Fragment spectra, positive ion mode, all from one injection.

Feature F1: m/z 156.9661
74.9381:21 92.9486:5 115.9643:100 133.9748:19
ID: Likely inorganic or metal-containing ion. Estimated probability 0.80. Retention 13.3 min.

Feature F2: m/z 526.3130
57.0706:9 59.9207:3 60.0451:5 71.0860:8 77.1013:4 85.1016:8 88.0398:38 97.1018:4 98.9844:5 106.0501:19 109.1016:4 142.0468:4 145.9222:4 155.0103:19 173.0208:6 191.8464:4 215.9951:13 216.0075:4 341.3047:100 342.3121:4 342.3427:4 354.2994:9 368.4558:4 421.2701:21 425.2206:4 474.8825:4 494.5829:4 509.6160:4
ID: The ion is C24H49NO9P+. Retention 12.8 min.

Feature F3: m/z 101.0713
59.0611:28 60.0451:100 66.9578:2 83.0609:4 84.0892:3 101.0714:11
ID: Best ion formula, uncertain: C4H9N2O+. Estimated probability 0.52. Retention 13.3 min.
Peak assignments: 59.0611 = C2H7N2+ (C2H2O lost) | 60.0451 = C2H6NO+ (C2H3N lost) | 101.0714 = C4H9N2O+ (precursor)

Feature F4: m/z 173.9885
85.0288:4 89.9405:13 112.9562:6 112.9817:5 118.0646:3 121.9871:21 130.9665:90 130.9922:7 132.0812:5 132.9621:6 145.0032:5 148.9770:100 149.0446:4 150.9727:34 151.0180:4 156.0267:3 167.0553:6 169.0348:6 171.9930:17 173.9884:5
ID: Likely inorganic or metal-containing ion. Estimated probability 0.80. Retention 12.9 min.

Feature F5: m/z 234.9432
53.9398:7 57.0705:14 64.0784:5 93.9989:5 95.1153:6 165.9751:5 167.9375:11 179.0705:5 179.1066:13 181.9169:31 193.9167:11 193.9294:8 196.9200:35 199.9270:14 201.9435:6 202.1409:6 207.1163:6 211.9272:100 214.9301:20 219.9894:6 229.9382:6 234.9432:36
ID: Likely inorganic or metal-containing ion. Estimated probability 0.80. Retention 12.9 min.

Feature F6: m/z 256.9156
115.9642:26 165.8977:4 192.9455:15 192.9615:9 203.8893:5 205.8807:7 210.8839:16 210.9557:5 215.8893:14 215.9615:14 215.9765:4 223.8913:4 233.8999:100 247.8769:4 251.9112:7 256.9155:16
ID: Likely inorganic or metal-containing ion. Estimated probability 0.80. Retention 13.9 min.

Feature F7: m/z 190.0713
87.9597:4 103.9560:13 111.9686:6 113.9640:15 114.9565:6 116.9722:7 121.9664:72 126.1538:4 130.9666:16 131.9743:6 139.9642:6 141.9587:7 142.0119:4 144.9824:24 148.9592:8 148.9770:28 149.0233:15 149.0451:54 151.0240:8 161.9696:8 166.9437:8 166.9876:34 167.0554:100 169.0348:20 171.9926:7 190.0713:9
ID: Probably not a sample metabolite as such: magnesium adduct ion, MgC9H12NO2+. Estimated probability 0.96. Retention 13.7 min.

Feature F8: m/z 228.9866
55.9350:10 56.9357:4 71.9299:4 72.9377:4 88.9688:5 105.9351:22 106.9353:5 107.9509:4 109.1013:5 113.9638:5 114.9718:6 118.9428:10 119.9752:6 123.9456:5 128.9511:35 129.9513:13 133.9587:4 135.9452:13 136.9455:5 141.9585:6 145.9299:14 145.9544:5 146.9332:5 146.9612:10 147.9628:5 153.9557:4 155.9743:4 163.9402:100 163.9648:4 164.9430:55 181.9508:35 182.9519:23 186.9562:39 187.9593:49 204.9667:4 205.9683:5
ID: Likely inorganic or metal-containing ion. Estimated probability 0.80. Retention 12.9 min.

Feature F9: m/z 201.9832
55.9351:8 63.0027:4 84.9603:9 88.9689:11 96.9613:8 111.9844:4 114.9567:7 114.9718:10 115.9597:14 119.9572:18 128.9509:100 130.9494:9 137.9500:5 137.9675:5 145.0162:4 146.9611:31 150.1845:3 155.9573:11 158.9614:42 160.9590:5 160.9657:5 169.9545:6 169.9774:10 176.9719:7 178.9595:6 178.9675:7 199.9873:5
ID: Likely inorganic or metal-containing ion. Estimated probability 0.80. Retention 13.8 min.

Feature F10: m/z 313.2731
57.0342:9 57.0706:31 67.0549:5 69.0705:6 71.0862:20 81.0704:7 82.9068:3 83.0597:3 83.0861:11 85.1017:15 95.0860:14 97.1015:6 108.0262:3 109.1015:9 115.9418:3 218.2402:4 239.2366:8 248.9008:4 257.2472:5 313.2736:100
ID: Likely the lipid MG 16:0 (C19H38O4, [M+H-H2O]+). Estimated probability 0.82. Retention 13.1 min.
Peak assignments: 57.0342 = C3H5O+ | 57.0706 = C4H9+ | 67.0549 = C5H7+ | 69.0705 = C5H9+ | 71.0862 = C5H11+ | 81.0704 = C6H9+ | 83.0861 = C6H11+ | 85.1017 = C6H13+ | 95.0860 = C7H11+ | 97.1015 = C7H13+ | 109.1015 = C8H13+ | 313.2736 = C19H37O3+ (precursor)

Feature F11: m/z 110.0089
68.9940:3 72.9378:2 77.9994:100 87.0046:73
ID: Probably not a sample metabolite as such: magnesium adduct ion, MgC3H4NO2+. Estimated probability 0.76. Retention 13.8 min.

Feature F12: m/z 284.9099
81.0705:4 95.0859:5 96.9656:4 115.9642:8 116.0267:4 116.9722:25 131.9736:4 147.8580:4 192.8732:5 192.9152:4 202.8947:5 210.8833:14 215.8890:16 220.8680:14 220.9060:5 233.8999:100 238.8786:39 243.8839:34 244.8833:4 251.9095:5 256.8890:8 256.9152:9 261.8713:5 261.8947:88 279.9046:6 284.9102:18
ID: Likely inorganic or metal-containing ion. Estimated probability 0.80. Retention 12.9 min.

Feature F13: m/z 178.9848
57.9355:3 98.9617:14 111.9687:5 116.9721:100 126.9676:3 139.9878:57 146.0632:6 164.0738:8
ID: Likely inorganic or metal-containing ion. Estimated probability 0.80. Retention 12.8 min.

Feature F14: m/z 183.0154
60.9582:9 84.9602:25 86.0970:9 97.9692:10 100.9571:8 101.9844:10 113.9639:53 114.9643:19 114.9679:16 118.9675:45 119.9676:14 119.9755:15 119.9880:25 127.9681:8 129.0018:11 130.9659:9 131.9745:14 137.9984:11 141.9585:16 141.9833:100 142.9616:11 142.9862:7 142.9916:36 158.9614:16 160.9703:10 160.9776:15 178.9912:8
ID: Likely inorganic or metal-containing ion. Estimated probability 0.80. Retention 13.2 min.

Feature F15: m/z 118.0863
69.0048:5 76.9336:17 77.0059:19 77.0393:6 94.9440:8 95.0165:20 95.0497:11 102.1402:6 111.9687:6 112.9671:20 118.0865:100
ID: Best ion formula, uncertain: C5H12NO2+. Retention 13.3 min.

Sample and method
Acquired on: Q Exactive
Sample: method: C18 reversed phase UPLC, positive mode, Q Exactive; run type: blank
Project: Massive Cotton pos gutcontent faeces
Accession: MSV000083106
